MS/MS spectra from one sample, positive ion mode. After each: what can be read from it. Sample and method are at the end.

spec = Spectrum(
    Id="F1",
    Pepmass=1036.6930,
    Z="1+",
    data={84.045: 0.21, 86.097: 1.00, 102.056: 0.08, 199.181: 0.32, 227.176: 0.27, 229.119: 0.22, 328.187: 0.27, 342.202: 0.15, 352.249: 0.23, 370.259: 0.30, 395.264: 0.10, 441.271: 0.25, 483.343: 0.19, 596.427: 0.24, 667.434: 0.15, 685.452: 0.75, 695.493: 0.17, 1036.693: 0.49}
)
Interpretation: [M+H]+ of C53H93N7O13; a weak lead is CCC(C)CCCCCCCC1CC(=O)NC(CCC(=O)OC)C(=O)NC(CC(C)C)C(=O)NC(CC(C)C)C(=O)NC(C(C)C)C(=O)NC(CC(=O)O)C(=O)NC(CC(C)C)C(=O)NC(CC(C)C)C(=O)O1 or something close to it. Likely class: Peptidomimetics. RT = 203 s.
Annotated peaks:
  m/z 84.045 C4H6NO+
  m/z 86.097 C5H12N+
  m/z 102.056 C4H8NO2+
  m/z 199.181 C11H23N2O+
  m/z 227.176 C12H23N2O2+
  m/z 229.119 C10H17N2O4+
  m/z 328.187 C15H26N3O5+
  m/z 342.202 C14H26N6O4+•
  m/z 352.249 C20H34NO4+
  m/z 370.259 C18H34N4O4+•
  m/z 667.434 C39H59N2O7+
  m/z 695.493 C32H67N6O10+
  m/z 1036.693 precursor

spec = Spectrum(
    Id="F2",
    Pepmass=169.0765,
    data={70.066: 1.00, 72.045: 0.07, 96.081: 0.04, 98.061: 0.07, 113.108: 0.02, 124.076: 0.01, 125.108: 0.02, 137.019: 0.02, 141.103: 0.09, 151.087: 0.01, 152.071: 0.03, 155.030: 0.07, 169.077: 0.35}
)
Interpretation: Ion formula C11H9N2+; adduct and structure open. RT = 52 s

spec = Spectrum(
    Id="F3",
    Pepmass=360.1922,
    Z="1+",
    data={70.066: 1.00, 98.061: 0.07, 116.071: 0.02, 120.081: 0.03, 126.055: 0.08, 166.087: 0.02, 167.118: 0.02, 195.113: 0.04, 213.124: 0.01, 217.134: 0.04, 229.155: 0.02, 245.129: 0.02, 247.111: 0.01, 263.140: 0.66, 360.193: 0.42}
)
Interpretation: [M+H]+ of C19H25N3O4; a weak lead is Pro-Pro-Phe, O=C(O)C(Cc1ccccc1)NC(=O)C1CCCN1C(=O)C1CCCN1 or something close to it. Likely class: Polypeptides. RT = 44 s.
Annotated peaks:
  m/z 70.066 C4H8N+
  m/z 98.061 C5H8NO+
  m/z 126.055 C6H8NO2+
  m/z 195.113 C10H15N2O2+ (loss of C9H11NO2)
  m/z 217.134 C13H17N2O+ (loss of C6H9NO3)
  m/z 263.140 C14H19N2O3+ (loss of C5H7NO)
  m/z 360.193 precursor
Ranked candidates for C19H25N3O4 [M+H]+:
  Pro-Pro-Phe, O=C(O)C(Cc1ccccc1)NC(=O)C1CCCN1C(=O)C1CCCN1: 0.35
  Pro-Phe-Pro, O=C(NC(Cc1ccccc1)C(=O)N1CCCC1C(=O)O)C1CCCN1: 0.04
  something else: 0.61

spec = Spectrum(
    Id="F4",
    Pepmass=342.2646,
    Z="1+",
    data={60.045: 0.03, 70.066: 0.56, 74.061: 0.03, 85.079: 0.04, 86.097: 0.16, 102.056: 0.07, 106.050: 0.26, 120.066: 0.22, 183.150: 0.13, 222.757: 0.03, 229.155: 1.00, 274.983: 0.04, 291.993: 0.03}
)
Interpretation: Ion formula C19H36NO4+; adduct and structure open. Likely class: Carboxylic acids and derivatives. RT = 177 s.
Annotated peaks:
  m/z 70.066 C4H8N+
  m/z 86.097 C5H12N+
  m/z 102.056 C4H8NO2+
  m/z 106.050 C3H8NO3+
  m/z 120.066 C4H10NO3+

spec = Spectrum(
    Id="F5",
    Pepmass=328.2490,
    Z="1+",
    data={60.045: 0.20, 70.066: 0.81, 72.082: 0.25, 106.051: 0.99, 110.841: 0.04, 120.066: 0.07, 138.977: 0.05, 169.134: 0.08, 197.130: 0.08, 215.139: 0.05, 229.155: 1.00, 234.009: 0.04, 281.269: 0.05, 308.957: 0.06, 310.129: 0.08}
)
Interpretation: Best ion formula, uncertain: C18H34NO4+. This spectrum alone may not be enough to confirm it. RT = 177 s.
Annotated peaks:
  m/z 60.045 C2H6NO+
  m/z 70.066 C4H8N+
  m/z 72.082 C4H10N+
  m/z 106.051 C3H8NO3+
  m/z 120.066 C4H10NO3+

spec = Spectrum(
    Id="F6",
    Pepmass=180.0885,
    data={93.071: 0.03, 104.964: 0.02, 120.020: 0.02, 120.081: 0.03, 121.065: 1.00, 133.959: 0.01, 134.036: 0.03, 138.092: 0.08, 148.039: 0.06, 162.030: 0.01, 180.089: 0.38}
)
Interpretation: Best ion formula, uncertain: C7H10N5O+. This spectrum alone may not be enough to confirm it. Much of the strong signal is not assigned to this ion. RT = 253 s

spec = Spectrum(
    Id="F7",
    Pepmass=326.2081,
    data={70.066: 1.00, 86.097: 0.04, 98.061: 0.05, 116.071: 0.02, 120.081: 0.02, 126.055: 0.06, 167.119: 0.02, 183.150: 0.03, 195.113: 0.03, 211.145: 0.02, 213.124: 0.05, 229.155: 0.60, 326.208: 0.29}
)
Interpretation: [M+H]+ of C16H27N3O4; a weak lead is Pro-Pro-Ile, CCC(C)C(NC(=O)C1CCCN1C(=O)C1CCCN1)C(=O)O or something close to it. Likely class: Polypeptides. RT = 44 s.
Annotated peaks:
  m/z 70.066 C4H8N+
  m/z 98.061 C5H8NO+
  m/z 126.055 C6H8NO2+
  m/z 213.124 C10H17N2O3+ (loss of C6H11NO)
  m/z 229.155 C11H21N2O3+ (loss of C5H7NO)
  m/z 326.208 precursor
Ranked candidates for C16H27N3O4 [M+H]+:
  Pro-Pro-Ile, CCC(C)C(NC(=O)C1CCCN1C(=O)C1CCCN1)C(=O)O: 0.05
  Pro-Pro-Leu, CC(C)CC(NC(=O)C1CCCN1C(=O)C1CCCN1)C(=O)O: 0.05
  something else: 0.90

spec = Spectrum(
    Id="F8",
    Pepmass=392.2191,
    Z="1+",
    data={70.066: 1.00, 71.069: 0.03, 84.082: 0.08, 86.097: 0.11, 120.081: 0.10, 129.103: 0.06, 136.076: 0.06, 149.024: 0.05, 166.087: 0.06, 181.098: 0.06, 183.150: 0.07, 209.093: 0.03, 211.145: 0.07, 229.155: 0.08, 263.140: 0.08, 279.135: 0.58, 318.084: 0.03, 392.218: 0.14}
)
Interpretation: [M+H]+ of C20H29N3O5; a weak lead is Ile-Pro-Tyr, CCC(C)C(N)C(=O)N1CCCC1C(=O)NC(Cc1ccc(O)cc1)C(=O)O or something close to it. RT = 50 s.
Annotated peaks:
  m/z 70.066 C4H8N+
  m/z 84.082 C5H10N+
  m/z 86.097 C5H12N+
  m/z 120.081 C8H10N+
  m/z 129.103 C6H13N2O+
  m/z 136.076 C8H10NO+
  m/z 149.024 C8H5O3+
  m/z 166.087 C9H12NO2+
  m/z 181.098 C9H13N2O2+
  m/z 183.150 C10H19N2O+
  m/z 211.145 C11H19N2O2+ (loss of C9H11NO3)
  m/z 229.155 C11H21N2O3+ (loss of C9H9NO2)
  m/z 263.140 C14H19N2O3+ (loss of C6H11NO2)
  m/z 279.135 C14H19N2O4+ (loss of C6H11NO)
  m/z 392.218 precursor
Ranked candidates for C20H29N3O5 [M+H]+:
  Ile-Pro-Tyr, CCC(C)C(N)C(=O)N1CCCC1C(=O)NC(Cc1ccc(O)cc1)C(=O)O: 0.29
  Leu-Pro-Tyr, CC(C)CC(N)C(=O)N1CCCC1C(=O)NC(Cc1ccc(O)cc1)C(=O)O: 0.15
  something else: 0.56

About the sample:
Sample origin: Bacillus amyloliquefaciens
Mass spectrometer: Q Exactive
Study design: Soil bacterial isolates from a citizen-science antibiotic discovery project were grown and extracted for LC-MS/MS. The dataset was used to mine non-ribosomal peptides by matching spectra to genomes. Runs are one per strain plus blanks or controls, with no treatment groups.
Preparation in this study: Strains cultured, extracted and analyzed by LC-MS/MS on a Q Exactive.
This injection: strain: GZYCT-4
Data set: Tiny Earth JGI strains Batch 1
Repository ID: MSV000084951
